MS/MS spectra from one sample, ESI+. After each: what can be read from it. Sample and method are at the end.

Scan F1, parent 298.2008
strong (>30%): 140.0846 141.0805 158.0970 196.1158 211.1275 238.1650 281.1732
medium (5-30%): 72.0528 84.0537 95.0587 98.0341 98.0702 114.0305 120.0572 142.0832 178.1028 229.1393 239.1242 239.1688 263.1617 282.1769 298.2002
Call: Precursor loses NH3 to 281.1732. Best ion formula, uncertain: C16H28NO4+. Another ion of the same compound would help confirm this. Much of the strong signal is not assigned to this ion. It comes off at 155 s.

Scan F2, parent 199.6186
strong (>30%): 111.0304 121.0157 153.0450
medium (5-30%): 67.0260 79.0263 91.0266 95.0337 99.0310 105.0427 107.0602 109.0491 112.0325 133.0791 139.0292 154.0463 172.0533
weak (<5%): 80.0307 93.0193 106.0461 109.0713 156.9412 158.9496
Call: No formula scored well. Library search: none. It comes off at 106 s.

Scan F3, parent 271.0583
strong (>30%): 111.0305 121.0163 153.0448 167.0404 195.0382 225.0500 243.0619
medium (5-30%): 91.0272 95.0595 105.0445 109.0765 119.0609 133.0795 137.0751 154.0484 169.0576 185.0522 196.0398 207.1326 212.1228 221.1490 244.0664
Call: Precursor loses CO to 243.0619. Fragments with one fitting formula: 119.0609 C7H7N2+, 109.0765 C6H9N2+, 105.0445 C6H5N2+, 95.0595 C5H7N2+. No formula scored well. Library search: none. It comes off at 220 s.

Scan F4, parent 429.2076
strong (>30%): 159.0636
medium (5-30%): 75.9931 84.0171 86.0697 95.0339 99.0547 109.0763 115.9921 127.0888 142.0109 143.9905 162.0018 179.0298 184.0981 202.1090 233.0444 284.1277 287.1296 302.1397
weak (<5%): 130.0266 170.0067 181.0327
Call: Fragments with one fitting formula: 109.0763 C6H9N2+, 99.0547 C4H7N2O+. No formula scored well. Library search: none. It comes off at 187 s.

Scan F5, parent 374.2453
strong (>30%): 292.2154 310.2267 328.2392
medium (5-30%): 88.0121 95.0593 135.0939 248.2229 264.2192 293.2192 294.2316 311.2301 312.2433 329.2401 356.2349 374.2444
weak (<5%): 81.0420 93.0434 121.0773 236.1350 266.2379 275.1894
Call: Precursor loses H2O to 356.2349, CH2O2 to 328.2392. Candidate ion formulas, none certain: C21H32N3O3+ (score 0.83, explains 58%). The first would be C21H31N3O3 as [M+H]+. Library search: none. It comes off at 194 s.

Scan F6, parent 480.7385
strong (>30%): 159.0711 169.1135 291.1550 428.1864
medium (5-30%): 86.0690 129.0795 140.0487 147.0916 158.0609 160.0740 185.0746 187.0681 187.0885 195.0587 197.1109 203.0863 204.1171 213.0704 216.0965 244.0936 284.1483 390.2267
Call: Fragments with one fitting formula: 147.0916 C9H11N2+. No formula scored well. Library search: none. It comes off at 158 s.

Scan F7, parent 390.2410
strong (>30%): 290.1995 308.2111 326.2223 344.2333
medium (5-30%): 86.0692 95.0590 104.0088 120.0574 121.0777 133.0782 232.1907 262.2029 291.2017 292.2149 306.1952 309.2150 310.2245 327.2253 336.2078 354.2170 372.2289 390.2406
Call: Precursor loses H2O to 372.2289, CH2O2 to 344.2333, 3 H2O to 336.2078. Candidate ion formulas, none certain: C21H32N3O4+ (score 0.25, explains 72%). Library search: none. It comes off at 191 s.

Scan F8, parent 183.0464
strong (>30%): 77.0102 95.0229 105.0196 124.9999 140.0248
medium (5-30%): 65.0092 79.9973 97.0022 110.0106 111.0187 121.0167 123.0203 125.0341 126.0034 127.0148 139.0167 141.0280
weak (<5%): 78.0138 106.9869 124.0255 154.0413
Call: No formula scored well. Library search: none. It comes off at 163 s.

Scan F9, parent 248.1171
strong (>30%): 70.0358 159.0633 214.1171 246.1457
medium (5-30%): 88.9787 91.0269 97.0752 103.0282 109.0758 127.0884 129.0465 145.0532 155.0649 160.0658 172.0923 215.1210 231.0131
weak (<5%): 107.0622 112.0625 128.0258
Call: Fragments with one fitting formula: 109.0758 C6H9N2+, 97.0752 C5H9N2+. No formula scored well. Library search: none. It comes off at 180 s.

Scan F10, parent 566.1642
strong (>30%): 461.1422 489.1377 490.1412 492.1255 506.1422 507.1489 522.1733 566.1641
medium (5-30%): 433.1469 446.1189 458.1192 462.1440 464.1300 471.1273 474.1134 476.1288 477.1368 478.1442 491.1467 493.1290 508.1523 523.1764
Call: Precursor loses CO2 to 522.1733, C2H4O2 to 506.1422. Best ion formula, uncertain: C27H29NNaO11+. It comes off at 209 s.

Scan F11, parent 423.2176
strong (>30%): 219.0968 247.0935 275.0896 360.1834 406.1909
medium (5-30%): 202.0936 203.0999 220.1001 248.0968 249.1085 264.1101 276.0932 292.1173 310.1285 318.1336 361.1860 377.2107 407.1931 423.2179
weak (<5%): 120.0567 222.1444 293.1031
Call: Precursor loses NH3 to 406.1909, CH2O2 to 377.2107. No formula scored well. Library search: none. It comes off at 151 s.

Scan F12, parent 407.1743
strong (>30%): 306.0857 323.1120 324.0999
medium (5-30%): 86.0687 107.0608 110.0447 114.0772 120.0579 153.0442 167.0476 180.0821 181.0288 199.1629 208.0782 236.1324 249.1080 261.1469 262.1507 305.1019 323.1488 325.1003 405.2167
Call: Fragments with one fitting formula: 107.0608 C6H7N2+. No formula scored well. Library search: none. It comes off at 212 s.

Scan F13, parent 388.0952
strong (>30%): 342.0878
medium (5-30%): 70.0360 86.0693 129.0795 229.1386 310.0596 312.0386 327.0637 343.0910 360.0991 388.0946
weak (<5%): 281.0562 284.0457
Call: Precursor loses CO to 360.0991, CH2O2 to 342.0878. Candidate ion formulas, none certain: C16H17F3N3O3S+ (score 0.74, explains 84%). The first would be C16H16F3N3O3S as [M+H]+. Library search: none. It comes off at 161 s.

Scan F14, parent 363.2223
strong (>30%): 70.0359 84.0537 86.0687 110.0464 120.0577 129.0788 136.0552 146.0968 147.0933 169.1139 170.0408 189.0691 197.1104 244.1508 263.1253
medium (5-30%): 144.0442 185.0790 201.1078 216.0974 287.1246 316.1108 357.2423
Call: Fragments with one fitting formula: 146.0968 C10H12N+. No formula scored well. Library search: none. It comes off at 152 s.

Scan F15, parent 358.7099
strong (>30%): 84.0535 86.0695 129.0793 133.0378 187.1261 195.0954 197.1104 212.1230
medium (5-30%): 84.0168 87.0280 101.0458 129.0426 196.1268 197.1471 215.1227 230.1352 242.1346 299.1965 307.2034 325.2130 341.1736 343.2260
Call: No formula scored well. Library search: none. It comes off at 134 s.

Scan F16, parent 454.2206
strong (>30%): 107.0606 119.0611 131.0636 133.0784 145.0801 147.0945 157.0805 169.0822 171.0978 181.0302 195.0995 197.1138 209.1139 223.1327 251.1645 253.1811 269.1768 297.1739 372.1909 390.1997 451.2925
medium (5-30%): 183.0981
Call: Fragments with one fitting formula: 107.0606 C6H7N2+. No formula scored well. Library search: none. It comes off at 213 s.

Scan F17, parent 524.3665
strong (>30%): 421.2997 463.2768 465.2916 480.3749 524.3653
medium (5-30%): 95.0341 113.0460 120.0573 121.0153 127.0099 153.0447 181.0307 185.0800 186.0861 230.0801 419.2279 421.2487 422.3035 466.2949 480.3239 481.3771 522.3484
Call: Precursor loses CO2 to 480.3749, C3H9N to 465.2916. No formula scored well. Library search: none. It comes off at 210 s.

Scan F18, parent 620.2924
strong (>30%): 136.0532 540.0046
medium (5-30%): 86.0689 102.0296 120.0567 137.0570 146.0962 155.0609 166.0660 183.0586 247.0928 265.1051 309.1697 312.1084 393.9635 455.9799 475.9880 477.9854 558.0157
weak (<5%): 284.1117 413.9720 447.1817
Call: Fragments with one fitting formula: 166.0660 C12H8N+, 146.0962 C10H12N+. No formula scored well. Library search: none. It comes off at 196 s.

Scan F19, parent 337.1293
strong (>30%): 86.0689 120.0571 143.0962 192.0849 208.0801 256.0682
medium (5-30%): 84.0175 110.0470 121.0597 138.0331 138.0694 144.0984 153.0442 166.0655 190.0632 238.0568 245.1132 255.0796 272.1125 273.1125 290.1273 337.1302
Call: Precursor loses CH2O2 + H2O to 273.1125. Best ion formula, uncertain: C17H21O7+. The call may need more than this one scan. Much of the strong signal is not assigned to this ion. It comes off at 178 s.

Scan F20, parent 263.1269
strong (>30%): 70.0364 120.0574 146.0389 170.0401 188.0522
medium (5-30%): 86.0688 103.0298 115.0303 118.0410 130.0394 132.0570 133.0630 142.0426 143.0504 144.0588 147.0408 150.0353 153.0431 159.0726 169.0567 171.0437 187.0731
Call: Fragments with one fitting formula: 130.0394 C7H4N3+. No formula scored well. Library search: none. It comes off at 84 s.

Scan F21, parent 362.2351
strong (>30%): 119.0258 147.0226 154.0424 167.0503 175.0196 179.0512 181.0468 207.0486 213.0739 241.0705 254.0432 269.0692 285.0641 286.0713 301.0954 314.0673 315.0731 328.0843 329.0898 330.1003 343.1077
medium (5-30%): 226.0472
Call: No formula scored well. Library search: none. It comes off at 204 s.

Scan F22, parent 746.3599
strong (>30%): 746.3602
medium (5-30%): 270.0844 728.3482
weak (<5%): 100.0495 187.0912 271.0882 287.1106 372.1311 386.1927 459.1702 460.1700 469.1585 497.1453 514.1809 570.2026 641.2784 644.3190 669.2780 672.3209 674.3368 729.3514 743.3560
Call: Precursor loses H2O to 728.3482. Candidate ion formulas, none certain: C44H52F3NO4P+ (score 0.50, explains 91%). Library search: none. It comes off at 145 s.

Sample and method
Study organism: Several mushrooms species
MS platform: impact HD
Material: mushroom fruiting body tissue
Setting: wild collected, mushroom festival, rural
Extract: methanol
Data set: Mount Pisgah Mushrooms 2019 Samples
